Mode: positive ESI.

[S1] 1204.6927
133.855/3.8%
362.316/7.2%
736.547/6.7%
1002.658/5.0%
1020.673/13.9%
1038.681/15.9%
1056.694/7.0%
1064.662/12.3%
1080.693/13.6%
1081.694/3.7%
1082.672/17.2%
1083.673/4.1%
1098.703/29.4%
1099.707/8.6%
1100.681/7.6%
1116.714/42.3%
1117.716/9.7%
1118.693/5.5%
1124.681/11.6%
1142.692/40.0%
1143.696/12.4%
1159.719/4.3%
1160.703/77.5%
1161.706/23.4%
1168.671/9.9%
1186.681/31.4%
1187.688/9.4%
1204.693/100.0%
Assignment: Mass differences fit H2O to 1186.681, 2 H2O to 1168.671, CO2 to 1160.703. RT 337 s.

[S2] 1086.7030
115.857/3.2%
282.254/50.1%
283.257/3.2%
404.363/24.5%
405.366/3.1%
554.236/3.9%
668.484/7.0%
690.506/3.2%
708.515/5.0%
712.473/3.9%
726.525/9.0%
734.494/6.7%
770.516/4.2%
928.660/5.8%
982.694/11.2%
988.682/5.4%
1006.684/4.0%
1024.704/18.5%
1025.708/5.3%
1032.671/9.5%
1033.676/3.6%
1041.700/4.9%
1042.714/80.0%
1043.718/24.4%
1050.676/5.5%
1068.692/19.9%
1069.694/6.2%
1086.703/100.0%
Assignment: Mass differences fit H2O to 1068.692, CO2 to 1042.714, 3 H2O to 1032.671. RT 337 s.

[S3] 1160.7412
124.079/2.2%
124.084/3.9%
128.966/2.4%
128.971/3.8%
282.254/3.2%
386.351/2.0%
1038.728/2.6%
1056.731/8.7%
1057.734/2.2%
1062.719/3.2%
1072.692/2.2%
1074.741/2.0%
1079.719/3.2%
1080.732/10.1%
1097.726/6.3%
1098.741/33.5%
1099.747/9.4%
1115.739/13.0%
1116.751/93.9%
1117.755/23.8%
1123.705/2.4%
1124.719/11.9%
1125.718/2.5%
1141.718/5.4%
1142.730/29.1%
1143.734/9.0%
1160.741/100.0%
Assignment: Tentative composition C59H106N3O19+. Another ion of the same compound would help confirm this. (p = 0.87). RT 338 s.
Peak assignments: 1056.731 C56H102N3O15+ | 1080.732 C58H102N3O15+ (CH4O4 lost) | 1098.741 C58H104N3O16+ (CH2O3 lost) | 1116.751 C58H106N3O17+ (CO2 lost) | 1124.719 C59H102N3O17+ (2 H2O lost) | 1142.730 C59H104N3O18+ (H2O lost) | 1160.741 C59H106N3O19+ (precursor)

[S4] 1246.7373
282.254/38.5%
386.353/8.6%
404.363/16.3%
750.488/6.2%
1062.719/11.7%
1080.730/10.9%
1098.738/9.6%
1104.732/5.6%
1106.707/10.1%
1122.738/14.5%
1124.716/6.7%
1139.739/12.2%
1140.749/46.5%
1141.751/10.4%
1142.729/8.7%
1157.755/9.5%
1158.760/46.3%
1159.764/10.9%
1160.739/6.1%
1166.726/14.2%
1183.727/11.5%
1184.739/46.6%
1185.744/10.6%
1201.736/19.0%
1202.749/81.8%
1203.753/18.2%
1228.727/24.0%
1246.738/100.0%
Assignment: Tentative composition C62H108N3O22+. Another ion of the same compound would help confirm this. (p = 0.74). RT 338 s.
Peak assignments: 282.254 C16H32N3O+ | 386.353 C25H44N3+ | 404.363 C25H46N3O+ | 750.488 C40H68N3O10+ | 1062.719 C58H100N3O14+ | 1080.730 C58H102N3O15+ | 1098.738 C58H104N3O16+ | 1104.732 C60H102N3O15+ | 1122.738 C60H104N3O16+ | 1140.749 C60H106N3O17+ | 1142.729 C59H104N3O18+ | 1157.755 C60H107N3O18+• | 1158.760 C60H108N3O18+ (C2O4 lost) | 1160.739 C59H106N3O19+ (C3H2O3 lost) | 1166.726 C58H106N2O21+• | 1184.739 C61H106N3O19+ (CH2O3 lost) | 1202.749 C61H108N3O20+ (CO2 lost) | 1228.727 C62H106N3O21+ (H2O lost) | 1246.738 C62H108N3O22+ (precursor)

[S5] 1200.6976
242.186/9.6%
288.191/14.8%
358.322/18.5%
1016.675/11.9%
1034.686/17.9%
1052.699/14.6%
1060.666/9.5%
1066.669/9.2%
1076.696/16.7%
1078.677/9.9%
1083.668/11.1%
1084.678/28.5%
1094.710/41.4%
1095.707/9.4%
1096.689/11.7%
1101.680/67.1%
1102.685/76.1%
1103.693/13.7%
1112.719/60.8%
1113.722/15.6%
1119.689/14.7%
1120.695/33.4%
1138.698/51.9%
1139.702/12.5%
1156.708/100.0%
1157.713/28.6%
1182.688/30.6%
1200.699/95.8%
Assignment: Tentative composition C60H102N3O21+. (p = 0.55). RT 339 s.
Peak assignments: 242.186 C12H24N3O2+ | 288.191 C13H26N3O4+ | 358.322 C23H40N3+ | 1052.699 C56H98N3O15+ | 1060.666 C57H94N3O15+ | 1066.669 C57H96NO17+ | 1076.696 C58H98N3O15+ | 1078.677 C57H96N3O16+ | 1083.668 C54H99O21+ | 1084.678 C57H98NO18+ | 1094.710 C58H100N3O16+ | 1096.689 C57H98N3O17+ | 1101.680 C57H99NO19+• | 1103.693 C57H101NO19+• | 1112.719 C58H102N3O17+ (C2O4 lost) | 1119.689 C57H101NO20+• | 1138.698 C59H100N3O18+ (CH2O3 lost) | 1156.708 C59H102N3O19+ (CO2 lost) | 1182.688 C60H100N3O20+ (H2O lost) | 1200.699 C60H102N3O21+ (precursor)

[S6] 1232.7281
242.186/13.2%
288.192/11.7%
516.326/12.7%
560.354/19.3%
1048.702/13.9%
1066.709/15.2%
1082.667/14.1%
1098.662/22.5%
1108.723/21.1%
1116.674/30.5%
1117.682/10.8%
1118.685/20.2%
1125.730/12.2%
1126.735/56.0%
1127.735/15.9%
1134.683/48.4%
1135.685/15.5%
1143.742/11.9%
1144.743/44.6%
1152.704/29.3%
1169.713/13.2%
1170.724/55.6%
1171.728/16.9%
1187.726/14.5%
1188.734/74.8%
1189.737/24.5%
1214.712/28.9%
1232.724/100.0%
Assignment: Tentative composition C61H106N3O22+. Another ion of the same compound would help confirm this. (p = 0.62). RT 339 s.
Peak assignments: 242.186 C12H24N3O2+ | 288.192 C13H26N3O4+ | 1048.702 C57H98N3O14+ | 1108.723 C59H102N3O16+ | 1116.674 C53H100N2O22+• | 1117.682 C53H101N2O22+ | 1125.730 C59H103N3O17+• | 1126.735 C59H104N3O17+ | 1127.735 C60H105NO18+• | 1134.683 C60H98N2O18+• | 1144.743 C59H106N3O18+ (C2O4 lost) | 1170.724 C60H104N3O19+ (CH2O3 lost) | 1187.726 C60H105N3O20+• | 1188.734 C60H106N3O20+ (CO2 lost) | 1214.712 C61H104N3O21+ (H2O lost) | 1232.724 C61H106N3O22+ (precursor)

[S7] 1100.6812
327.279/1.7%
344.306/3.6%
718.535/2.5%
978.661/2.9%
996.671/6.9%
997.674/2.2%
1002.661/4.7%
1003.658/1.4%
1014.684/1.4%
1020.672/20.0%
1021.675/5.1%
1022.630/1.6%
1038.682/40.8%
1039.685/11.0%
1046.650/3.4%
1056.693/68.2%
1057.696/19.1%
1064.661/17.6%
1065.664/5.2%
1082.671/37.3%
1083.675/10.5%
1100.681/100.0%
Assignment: Mass differences fit H2O to 1082.671, 2 H2O to 1064.661, CO2 to 1056.693. RT 339 s.

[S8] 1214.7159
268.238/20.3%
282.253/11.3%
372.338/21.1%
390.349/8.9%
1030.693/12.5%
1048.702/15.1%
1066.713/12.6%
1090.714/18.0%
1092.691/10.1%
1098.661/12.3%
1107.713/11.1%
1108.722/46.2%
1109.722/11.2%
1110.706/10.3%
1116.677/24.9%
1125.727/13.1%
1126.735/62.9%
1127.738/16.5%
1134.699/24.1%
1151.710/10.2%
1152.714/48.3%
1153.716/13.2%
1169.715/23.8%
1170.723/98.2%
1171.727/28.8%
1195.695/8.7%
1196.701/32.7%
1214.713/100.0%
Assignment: Tentatively Malonylniphimycin, CNC(=N)NCCCC=CCCCC(C)CC(C)C1OC(=O)C(C)C(O)C=CC(C)C(O)CC(O)C(C)C(O)CCC(C)C(O)CC2(O)OC(CC(OC(=O)CC(=O)O)CC(O)CC(O)CC(O)C=CC=CC1C)CC(OC(=O)CC(=O)O)C2O or a related isomer (C61H103N3O21, [M+H]+). (p = 0.51). RT 339 s.
Structure candidates for C61H103N3O21 [M+H]+, most likely first: Malonylniphimycin, CNC(=N)NCCCC=CCCCC(C)CC(C)C1OC(=O)C(C)C(O)C=CC(C)C(O)CC(O)C(C)C(O)CCC(C)C(O)CC2(O)OC(CC(OC(=O)CC(=O)O)CC(O)CC(O)CC(O)C=CC=CC1C)CC(OC(=O)CC(=O)O)C2O 18% | something else 82%
Peak assignments: 268.238 C15H30N3O+ | 282.253 C16H32N3O+ | 372.338 C24H42N3+ | 1030.693 C57H96N3O13+ | 1048.702 C57H98N3O14+ | 1066.713 C57H100N3O15+ | 1090.714 C59H100N3O15+ | 1098.661 C60H94N2O16+• | 1110.706 C58H100N3O17+ | 1116.677 C56H98N3O19+ (C5H6O2 lost) | 1125.727 C59H103N3O17+• | 1126.735 C59H104N3O17+ (C2O4 lost) | 1134.699 C57H102N2O20+• | 1151.710 C60H101N3O18+• | 1152.714 C60H102N3O18+ (CH2O3 lost) | 1169.715 C60H103N3O19+• | 1170.723 C60H104N3O19+ (CO2 lost) | 1196.701 C61H102N3O20+ (H2O lost) | 1214.713 C61H104N3O21+ (precursor)

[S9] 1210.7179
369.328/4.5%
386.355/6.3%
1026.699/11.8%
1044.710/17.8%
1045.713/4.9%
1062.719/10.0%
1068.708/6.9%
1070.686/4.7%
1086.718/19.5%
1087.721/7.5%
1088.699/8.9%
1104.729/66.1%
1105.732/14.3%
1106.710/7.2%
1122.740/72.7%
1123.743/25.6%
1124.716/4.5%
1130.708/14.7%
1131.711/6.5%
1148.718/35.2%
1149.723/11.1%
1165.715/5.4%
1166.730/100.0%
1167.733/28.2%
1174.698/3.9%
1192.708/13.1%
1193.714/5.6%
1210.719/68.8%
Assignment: Tentative composition C60H105N3NaO20+. Another ion of the same compound would help confirm this. (p = 0.85). RT 340 s.
Peak assignments: 1068.708 C58H99N3NaO13+ | 1086.718 C58H101N3NaO14+ | 1104.729 C58H103N3NaO15+ | 1124.716 C57H103N3NaO17+ (C3H2O3 lost) | 1130.708 C59H101N3NaO16+ (CH4O4 lost) | 1148.718 C59H103N3NaO17+ (CH2O3 lost) | 1166.730 C59H105N3NaO18+ (CO2 lost) | 1192.708 C60H103N3NaO19+ (H2O lost) | 1210.719 C60H105N3NaO20+ (precursor)

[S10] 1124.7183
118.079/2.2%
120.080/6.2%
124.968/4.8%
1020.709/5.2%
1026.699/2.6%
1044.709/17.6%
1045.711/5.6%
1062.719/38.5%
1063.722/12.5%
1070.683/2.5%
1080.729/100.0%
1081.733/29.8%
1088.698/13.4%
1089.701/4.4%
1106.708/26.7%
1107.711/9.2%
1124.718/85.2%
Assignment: Ion C59H102N3O17+, likely [M+H]+ of C59H101N3O17; structure open. (p = 0.80). RT 342 s.
Peak assignments: 120.080 C8H10N+ | 1020.709 C56H98N3O13+ | 1044.709 C58H98N3O13+ (CH4O4 lost) | 1062.719 C58H100N3O14+ (CH2O3 lost) | 1080.729 C58H102N3O15+ (CO2 lost) | 1088.698 C59H98N3O15+ (2 H2O lost) | 1106.708 C59H100N3O16+ (H2O lost) | 1124.718 C59H102N3O17+ (precursor)

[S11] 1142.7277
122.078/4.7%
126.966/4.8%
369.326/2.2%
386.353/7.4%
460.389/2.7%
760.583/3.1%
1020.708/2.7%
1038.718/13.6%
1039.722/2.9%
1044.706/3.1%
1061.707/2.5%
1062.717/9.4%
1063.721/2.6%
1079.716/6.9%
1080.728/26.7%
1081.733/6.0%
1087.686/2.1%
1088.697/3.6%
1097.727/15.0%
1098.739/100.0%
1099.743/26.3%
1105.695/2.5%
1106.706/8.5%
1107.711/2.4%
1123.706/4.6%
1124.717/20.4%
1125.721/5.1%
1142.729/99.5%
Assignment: Tentatively Niphimycin, CNC(=N)NCCCC=CCCCC(C)CC(C)C1OC(=O)C(C)C(O)C=CC(C)C(O)CC(O)C(C)C(O)CCC(C)C(O)CC2(O)OC(CC(OC(=O)CC(=O)O)CC(O)CC(O)C(C)C(O)C=CC=CC1C)CC(O)C2O or a related isomer (C59H103N3O18, [M+H]+). (p = 0.52). RT 343 s.
Structure candidates for C59H103N3O18 [M+H]+, most likely first: Niphimycin, CNC(=N)NCCCC=CCCCC(C)CC(C)C1OC(=O)C(C)C(O)C=CC(C)C(O)CC(O)C(C)C(O)CCC(C)C(O)CC2(O)OC(CC(OC(=O)CC(=O)O)CC(O)CC(O)C(C)C(O)C=CC=CC1C)CC(O)C2O 25% | Scopafungin, CC(CCCC=CCCCN(C)C(=N)N)CC(C)C1OC(=O)C(C)C(O)C=CC(C)C(O)C(C)C(O)C(C)C(O)CCCC(O)CC2(O)OC(CC(OC(=O)CC(=O)O)CC(O)CC(O)C(C)C(O)C=CC=CC1C)CC(O)C2O 21% | niphimycin C, CN=C(N)NCCCC=CCCCC(C)CC(C)C1OC(=O)C(C)C(O)C=CC(C)C(O)CC(O)C(C)C(O)CCC(C)C(O)CC2(O)OC(CC(O)CC(OC(=O)CC(=O)O)CC(O)C(C)C(O)C=CC=CC1C)CC(O)C2O 11% | something else 43%
Peak assignments: 386.353 C25H44N3+ | 1038.718 C56H100N3O14+ | 1062.717 C58H100N3O14+ (CH4O4 lost) | 1080.728 C58H102N3O15+ (CH2O3 lost) | 1098.739 C58H104N3O16+ (CO2 lost) | 1106.706 C59H100N3O16+ (2 H2O lost) | 1124.717 C59H102N3O17+ (H2O lost) | 1142.729 C59H104N3O18+ (precursor)

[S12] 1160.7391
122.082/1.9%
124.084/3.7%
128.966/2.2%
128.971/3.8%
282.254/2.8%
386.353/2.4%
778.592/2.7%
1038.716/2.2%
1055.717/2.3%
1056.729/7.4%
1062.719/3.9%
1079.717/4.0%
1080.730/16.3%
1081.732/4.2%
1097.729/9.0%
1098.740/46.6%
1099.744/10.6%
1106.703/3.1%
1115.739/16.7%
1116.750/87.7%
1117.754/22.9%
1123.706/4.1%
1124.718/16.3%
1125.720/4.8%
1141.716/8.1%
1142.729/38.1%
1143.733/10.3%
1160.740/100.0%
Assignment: Tentative composition C59H106N3O19+. Another ion of the same compound would help confirm this. (p = 0.88). RT 343 s.
Peak assignments: 1056.729 C56H102N3O15+ | 1062.719 C58H100N3O14+ (CH6O5 lost) | 1079.717 C55H103N2O18+ (C4H3NO lost) | 1080.730 C58H102N3O15+ (CH4O4 lost) | 1098.740 C58H104N3O16+ (CH2O3 lost) | 1116.750 C58H106N3O17+ (CO2 lost) | 1124.718 C59H102N3O17+ (2 H2O lost) | 1142.729 C59H104N3O18+ (H2O lost) | 1160.740 C59H106N3O19+ (precursor)

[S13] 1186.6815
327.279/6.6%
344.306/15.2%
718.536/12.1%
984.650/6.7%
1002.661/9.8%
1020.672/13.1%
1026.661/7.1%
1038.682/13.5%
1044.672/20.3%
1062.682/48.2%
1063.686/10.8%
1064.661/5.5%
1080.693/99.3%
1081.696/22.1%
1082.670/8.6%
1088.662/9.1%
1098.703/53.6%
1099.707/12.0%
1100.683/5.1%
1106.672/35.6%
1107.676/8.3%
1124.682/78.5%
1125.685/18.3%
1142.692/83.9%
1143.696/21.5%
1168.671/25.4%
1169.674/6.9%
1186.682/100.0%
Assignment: Mass differences fit H2O to 1168.671, CO2 to 1142.692. RT 343 s.

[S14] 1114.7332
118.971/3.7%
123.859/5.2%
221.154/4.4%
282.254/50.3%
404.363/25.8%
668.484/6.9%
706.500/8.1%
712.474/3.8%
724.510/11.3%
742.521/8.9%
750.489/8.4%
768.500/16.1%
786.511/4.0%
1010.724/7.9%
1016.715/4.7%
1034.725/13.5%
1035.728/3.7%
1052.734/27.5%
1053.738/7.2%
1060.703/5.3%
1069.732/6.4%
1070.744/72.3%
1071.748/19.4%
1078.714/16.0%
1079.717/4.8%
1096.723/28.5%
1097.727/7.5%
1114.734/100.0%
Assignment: Mass differences fit H2O to 1096.723, 2 H2O to 1078.714, CO2 to 1070.744. RT 344 s.

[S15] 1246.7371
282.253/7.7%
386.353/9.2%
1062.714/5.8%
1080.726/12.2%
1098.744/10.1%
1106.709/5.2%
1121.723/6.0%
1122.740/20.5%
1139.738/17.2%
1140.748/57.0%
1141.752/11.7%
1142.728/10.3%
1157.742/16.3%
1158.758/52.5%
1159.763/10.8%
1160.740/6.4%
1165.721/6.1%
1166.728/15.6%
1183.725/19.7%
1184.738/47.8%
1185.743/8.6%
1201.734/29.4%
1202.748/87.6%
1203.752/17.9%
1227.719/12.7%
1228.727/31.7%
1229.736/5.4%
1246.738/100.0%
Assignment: Mass differences fit H2O to 1228.727, CO2 to 1202.748. RT 344 s.

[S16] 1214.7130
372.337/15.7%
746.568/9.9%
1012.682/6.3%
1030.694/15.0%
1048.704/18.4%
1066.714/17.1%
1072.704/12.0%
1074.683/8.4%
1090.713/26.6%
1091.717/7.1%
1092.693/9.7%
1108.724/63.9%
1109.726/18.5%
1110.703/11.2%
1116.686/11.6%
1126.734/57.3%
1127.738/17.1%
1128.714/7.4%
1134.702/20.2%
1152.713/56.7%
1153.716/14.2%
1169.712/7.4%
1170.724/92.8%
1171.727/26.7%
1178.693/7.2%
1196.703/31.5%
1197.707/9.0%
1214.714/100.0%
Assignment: Tentatively Malonylniphimycin, CNC(=N)NCCCC=CCCCC(C)CC(C)C1OC(=O)C(C)C(O)C=CC(C)C(O)CC(O)C(C)C(O)CCC(C)C(O)CC2(O)OC(CC(OC(=O)CC(=O)O)CC(O)CC(O)CC(O)C=CC=CC1C)CC(OC(=O)CC(=O)O)C2O or a related isomer (C61H103N3O21, [M+H]+). (p = 0.52). RT 344 s.
Structure candidates for C61H103N3O21 [M+H]+, most likely first: Malonylniphimycin, CNC(=N)NCCCC=CCCCC(C)CC(C)C1OC(=O)C(C)C(O)C=CC(C)C(O)CC(O)C(C)C(O)CCC(C)C(O)CC2(O)OC(CC(OC(=O)CC(=O)O)CC(O)CC(O)CC(O)C=CC=CC1C)CC(OC(=O)CC(=O)O)C2O 18% | something else 82%
Peak assignments: 372.337 C24H42N3+ | 746.568 C43H76N3O7+ | 1012.682 C57H94N3O12+ | 1030.694 C57H96N3O13+ | 1048.704 C57H98N3O14+ | 1066.714 C57H100N3O15+ | 1072.704 C59H98N3O14+ | 1074.683 C58H96N3O15+ | 1090.713 C59H100N3O15+ | 1092.693 C58H98N3O16+ | 1108.724 C59H102N3O16+ | 1110.703 C58H100N3O17+ | 1126.734 C59H104N3O17+ (C2O4 lost) | 1128.714 C58H102N3O18+ (C3H2O3 lost) | 1134.702 C60H100N3O17+ (CH4O4 lost) | 1152.713 C60H102N3O18+ (CH2O3 lost) | 1170.724 C60H104N3O19+ (CO2 lost) | 1178.693 C61H100N3O19+ (2 H2O lost) | 1196.703 C61H102N3O20+ (H2O lost) | 1214.714 C61H104N3O21+ (precursor)

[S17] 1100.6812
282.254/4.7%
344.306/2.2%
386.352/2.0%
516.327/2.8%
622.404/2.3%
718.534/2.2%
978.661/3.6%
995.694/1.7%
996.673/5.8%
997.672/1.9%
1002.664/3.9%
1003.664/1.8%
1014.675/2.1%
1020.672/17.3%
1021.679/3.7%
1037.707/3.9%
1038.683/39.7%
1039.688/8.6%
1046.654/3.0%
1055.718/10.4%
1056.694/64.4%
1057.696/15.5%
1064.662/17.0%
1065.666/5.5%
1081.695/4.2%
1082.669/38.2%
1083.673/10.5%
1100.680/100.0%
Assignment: Mass differences fit H2O to 1082.669, 2 H2O to 1064.662. RT 345 s.

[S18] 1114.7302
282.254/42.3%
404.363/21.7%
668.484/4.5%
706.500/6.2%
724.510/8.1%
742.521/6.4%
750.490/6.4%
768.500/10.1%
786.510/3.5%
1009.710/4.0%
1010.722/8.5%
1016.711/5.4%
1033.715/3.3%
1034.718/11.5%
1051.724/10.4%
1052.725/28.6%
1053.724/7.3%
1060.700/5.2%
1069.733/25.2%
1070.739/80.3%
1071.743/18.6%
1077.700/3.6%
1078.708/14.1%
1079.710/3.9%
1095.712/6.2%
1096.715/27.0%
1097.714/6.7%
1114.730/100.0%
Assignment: Mass differences fit 2 H2O to 1078.708, CO2 to 1070.739. RT 345 s.

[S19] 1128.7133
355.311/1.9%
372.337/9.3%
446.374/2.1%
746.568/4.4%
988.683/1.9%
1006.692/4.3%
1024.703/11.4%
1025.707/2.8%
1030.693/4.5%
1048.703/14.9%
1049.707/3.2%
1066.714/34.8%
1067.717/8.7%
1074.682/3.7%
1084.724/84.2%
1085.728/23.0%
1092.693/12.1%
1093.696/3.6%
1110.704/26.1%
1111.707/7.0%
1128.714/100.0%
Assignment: Ion C58H102N3O18+, likely [M+H]+ of C58H101N3O18; structure open. (p = 0.84). RT 346 s.
Peak assignments: 372.337 C24H42N3+ | 746.568 C43H76N3O7+ | 1006.692 C55H96N3O13+ | 1024.703 C55H98N3O14+ | 1030.693 C57H96N3O13+ (CH6O5 lost) | 1048.703 C57H98N3O14+ (CH4O4 lost) | 1066.714 C57H100N3O15+ (CH2O3 lost) | 1074.682 C58H96N3O15+ (3 H2O lost) | 1084.724 C57H102N3O16+ (CO2 lost) | 1092.693 C58H98N3O16+ (2 H2O lost) | 1110.704 C58H100N3O17+ (H2O lost) | 1128.714 C58H102N3O18+ (precursor)

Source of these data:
Source: Streptomyces sp.
Instrument: Q Exactive
Material: culture extract
Time: 14 days
Method: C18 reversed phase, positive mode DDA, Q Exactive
Medium: ISP-2 agar
Extract: methanol
Study: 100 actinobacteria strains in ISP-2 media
